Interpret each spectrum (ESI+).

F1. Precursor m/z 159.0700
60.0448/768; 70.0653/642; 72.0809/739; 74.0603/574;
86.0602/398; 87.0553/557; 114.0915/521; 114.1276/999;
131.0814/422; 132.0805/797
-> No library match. No formula scored well. By mass alone: 114.0915 C6H12NO+, 86.0602 C4H8NO+, 72.0809 C4H10N+, 70.0653 C4H8N+. It comes off at 0.5 min.

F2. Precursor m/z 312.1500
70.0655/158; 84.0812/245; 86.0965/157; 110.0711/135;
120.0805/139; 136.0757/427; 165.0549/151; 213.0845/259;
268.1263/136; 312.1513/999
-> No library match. No formula scored well. By mass alone: 120.0805 C8H10N+, 110.0711 C5H8N3+, 86.0965 C5H12N+, 84.0812 C5H10N+, 70.0655 C4H8N+. It comes off at 0.5 min.

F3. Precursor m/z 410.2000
72.0809/84 = C4H10N+; 84.0809/253 = C5H10N+; 110.0709/83 = C5H8N3+; 120.0806/77 = C8H10N+;
129.1020/266 = C6H13N2O+; 136.0751/89 = C8H10NO+; 169.0591/181; 282.1424/180 = C11H21N3NaO4+;
339.1648/88; 410.2003/999 = precursor
-> Ion C16H29N5NaO6+, likely [M+Na]+ of C16H29N5O6; structure open. It comes off at 0.5 min.

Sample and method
Organism: Rattus norvegicus
MS platform: Q Exactive
Sample metadata: material: cecum; method: C18 reverse phase, positive mode, Q Exactive; extract: 50% MeOH; setting: site NY
Study: CMI - SEED - Cecum Metabolomics
Keywords: rat, cecum, SEED, CMI
